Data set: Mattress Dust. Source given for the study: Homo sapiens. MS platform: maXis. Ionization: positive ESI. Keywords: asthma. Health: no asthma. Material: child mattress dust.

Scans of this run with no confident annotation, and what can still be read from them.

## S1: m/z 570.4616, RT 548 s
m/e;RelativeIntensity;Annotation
125.097;6;C8H13O+
133.086;18;C6H13O3+
134.090;5;
177.112;17;C8H17O4+
183.211;6;C13H27+
199.133;8;C11H19O3+
215.129;70;C11H19O4+
216.130;16;
271.260;6;C17H35O2+
283.264;4;
297.279;8;C19H37O2+
311.294;100;C20H39O2+
312.299;27;
368.349;5;
371.225;10;C16H35O9+ loss of C13H29N
553.431;6;C29H61O9+ loss of NH3
568.420;7;
-> Likely formula C29H60O9 ([M+NH4]+, ion C29H64NO9+). This scan alone may not settle the call. Estimated probability 0.91.
Ranked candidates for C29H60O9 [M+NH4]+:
CCCCCCCCCCCCCOCCOCCOCCOCCOCCOCCOCCOCCO (0.25)
CC(C)CCCCCCCCCCOCCOCCOCCOCCOCCOCCOCCOCCO (0.09)
other (0.66)

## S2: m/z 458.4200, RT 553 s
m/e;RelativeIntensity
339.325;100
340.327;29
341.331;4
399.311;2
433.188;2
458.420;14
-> Ranked ion formulas (unconfirmed): C27H56NO4+, score 0.40. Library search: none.

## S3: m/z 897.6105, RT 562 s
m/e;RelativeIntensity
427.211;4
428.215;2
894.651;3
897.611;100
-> Likely formula C44H90O16 ([M+Na]+, ion C44H90NaO16+). Another ion of the same compound would help confirm this. Estimated probability 0.77.

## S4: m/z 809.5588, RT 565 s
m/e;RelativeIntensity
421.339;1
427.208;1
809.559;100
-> The ion is C40H82NaO14+. Another ion of the same compound would help confirm this.

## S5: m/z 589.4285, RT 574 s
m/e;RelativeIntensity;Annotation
341.304;1;C21H41O3+
411.361;3;C29H47O+ loss of C3H14O8
589.428;100;C32H61O9+ (precursor)
-> Tentative composition C32H61O9+. This scan alone may not settle the call. Estimated probability 0.80.
Ranked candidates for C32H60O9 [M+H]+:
C=C(C)C(=O)OCCOCCOCCOCCOCCOCCOC(=O)CCCCCCCCCCCCCCC (0.16)
other (0.84)

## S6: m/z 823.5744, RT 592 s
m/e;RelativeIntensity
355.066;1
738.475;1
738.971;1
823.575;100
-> Tentative composition C41H84NaO14+. Another ion of the same compound would help confirm this.

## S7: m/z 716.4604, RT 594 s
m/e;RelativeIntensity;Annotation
133.086;3;C6H13O3+
144.076;7;
166.089;5;C6H16NO2S+
177.112;3;C8H17O4+
188.103;3;
377.215;4;
413.289;2;
716.460;100;C34H70NO12S+ (precursor)
-> Tentative composition C34H70NO12S+. This scan alone may not settle the call. Estimated probability 0.78.

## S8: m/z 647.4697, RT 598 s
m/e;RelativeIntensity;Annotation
102.069;1;
133.087;3;C6H13O3+
144.075;3;
166.090;3;
177.114;3;C8H17O4+
188.102;2;
375.201;2;C16H32NaO8+
377.214;1;C16H34NaO8+
419.225;1;C18H36NaO9+
421.237;1;C18H38NaO9+
645.424;2;
647.470;100;C33H68NaO10+ (precursor)
-> Likely formula C33H68O10 ([M+Na]+, ion C33H68NaO10+). Estimated probability 0.73.
Ranked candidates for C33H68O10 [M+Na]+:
CCCCCCCCCCCCCCCOCCOCCOCCOCCOCCOCCOCCOCCOCCO (0.39)
CCCCCCCCCCCCCOCCOCCOCCOCCOCCOCCOCCOCCOCCOCC (0.12)
CCCCCCCCCCCCOCC(C)OCC(C)OCC(C)OCCOCCOCCOCCOCCOCCO (0.05)
other (0.44)

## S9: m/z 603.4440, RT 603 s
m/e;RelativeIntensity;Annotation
133.087;1;
144.076;2;
166.089;1;
177.112;2;
210.116;1;
289.167;1;C14H25O6+
333.189;1;C14H30NaO7+
377.217;1;C16H34NaO8+
421.235;1;
603.445;100;C31H64NaO9+ (precursor)
-> Likely formula C31H64O9 ([M+Na]+, ion C31H64NaO9+). Estimated probability 0.77.
Ranked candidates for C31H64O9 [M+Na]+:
CCCCCCCCCCCCCCCOCCOCCOCCOCCOCCOCCOCCOCCO (0.28)
CCCCCCCCCCCCCOCCOCCOCCOCCOCCOCCOCCOCCOCC (0.16)
CCCCCCCCCCCCOCC(C)OCC(C)OCC(C)OCCOCCOCCOCCOCCO (0.04)
other (0.52)

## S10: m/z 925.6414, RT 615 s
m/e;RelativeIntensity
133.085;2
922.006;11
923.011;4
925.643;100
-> Tentative composition C46H94NaO16+. Another ion of the same compound would help confirm this.

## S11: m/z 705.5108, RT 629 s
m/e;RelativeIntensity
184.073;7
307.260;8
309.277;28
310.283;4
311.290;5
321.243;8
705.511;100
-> Likely formula C36H74O11 ([M+Na]+, ion C36H74NaO11+). Another ion of the same compound would help confirm this. Estimated probability 0.77.

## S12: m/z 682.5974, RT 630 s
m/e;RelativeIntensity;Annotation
245.226;6;C18H29+
263.237;6;C18H31O+
279.231;2;
283.263;100;C18H35O2+
284.266;16;
285.269;5;
307.263;30;C20H35O2+
308.267;8;
309.275;2;
311.293;7;C20H39O2+
323.257;2;
325.272;9;C20H37O3+
326.277;3;
680.581;3;
682.595;45;C41H80NO6+ (precursor)
-> Tentative composition C41H80NO6+. Estimated probability 0.58.

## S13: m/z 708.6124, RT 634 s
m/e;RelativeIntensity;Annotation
95.088;3;
121.102;3;
133.098;3;
161.132;3;
184.073;4;
245.226;4;
263.236;5;C18H31O+
264.240;3;
283.259;3;
307.262;33;C20H35O2+
308.265;6;
309.278;100;C20H37O2+
310.280;23;
311.293;8;C20H39O2+
321.241;3;
323.257;3;
325.274;10;C20H37O3+
326.274;6;
705.375;3;
705.504;6;
706.516;3;
706.596;3;
708.612;39;C43H82NO6+ (precursor)
-> Tentative composition C43H82NO6+. Estimated probability 0.56.

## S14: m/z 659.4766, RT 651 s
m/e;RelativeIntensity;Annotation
133.086;25;
144.076;26;
155.178;7;C11H23+
166.090;24;
177.113;32;
178.112;6;
188.101;10;
221.139;13;
227.130;6;C12H19O4+
232.128;8;
333.190;10;
334.189;7;
377.217;21;
421.242;7;
469.356;7;
499.358;7;C26H52NaO7+ loss of C8H16O3
515.352;6;C26H52NaO8+ loss of C8H16O2
657.362;7;
659.470;100;C34H68NaO10+ (precursor)
-> Tentatively CCCCCCCCCCCCCCCCCC(=O)OCCOCCOCCOCCOCCOCCOCCOCCO or a related isomer (C34H68O10, [M+Na]+). This scan alone may not settle the call. Estimated probability 0.56.
Ranked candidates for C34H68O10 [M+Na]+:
CCCCCCCCCCCCCCCCCC(=O)OCCOCCOCCOCCOCCOCCOCCOCCO (0.56)
other (0.44)

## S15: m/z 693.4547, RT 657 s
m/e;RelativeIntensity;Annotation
125.098;1;C8H13O+
171.102;2;C9H15O3+
211.094;10;
212.095;1;
227.128;4;C12H19O4+
249.110;1;
283.263;3;C18H35O2+
284.266;1;
297.280;2;C19H37O2+
298.279;1;
309.279;2;
311.294;24;C20H39O2+
312.297;3;
323.256;4;
435.200;1;C21H32NaO8+
437.212;6;C21H34NaO8+
438.214;2;
483.367;5;
484.367;1;
505.349;23;
506.353;8;
507.357;2;
690.520;1;
691.440;6;
691.497;3;
693.454;100;C37H66NaO10+ (precursor)
-> Tentative composition C37H66NaO10+.

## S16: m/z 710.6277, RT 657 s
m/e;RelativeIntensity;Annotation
245.226;5;C18H29+
263.239;9;C18H31O+
283.263;18;C18H35O2+
297.278;7;C19H37O2+
307.263;34;C20H35O2+
308.267;5;
309.277;21;C20H37O2+
310.283;13;
311.294;100;C20H39O2+
312.297;26;
323.255;7;C20H35O3+
325.273;25;C20H37O3+
707.601;7;
708.462;10;
708.615;14;
710.629;66;C43H84NO6+ (precursor)
-> Tentative composition C43H84NO6+. Estimated probability 0.51.

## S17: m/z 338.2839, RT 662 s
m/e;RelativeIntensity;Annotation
106.063;2;C7H8N+
133.088;1;
134.096;38;C9H12N+
135.099;4;
148.113;1;
170.093;1;
266.189;6;C19H24N+ from *C(C)(C)c1ccc(Nc2ccc(C(C)(C)C)cc2)cc1
267.197;8;
268.200;2;
282.219;1;
299.182;1;
338.283;100;C24H36N+ (precursor)
-> [M+H]+ of C24H35N, probably CC(C)(C)CC(C)(C)c1ccc(Nc2ccc(C(C)(C)C)cc2)cc1. Estimated probability 0.75.
Ranked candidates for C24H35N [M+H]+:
CC(C)(C)CC(C)(C)c1ccc(Nc2ccc(C(C)(C)C)cc2)cc1 (0.75)
other (0.25)

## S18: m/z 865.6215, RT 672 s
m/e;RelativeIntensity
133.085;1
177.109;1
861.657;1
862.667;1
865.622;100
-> Tentative composition C44H90NaO14+.

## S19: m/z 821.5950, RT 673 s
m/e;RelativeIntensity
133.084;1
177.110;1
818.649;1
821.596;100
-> Tentative composition C42H86NaO13+. This scan alone may not settle the call.
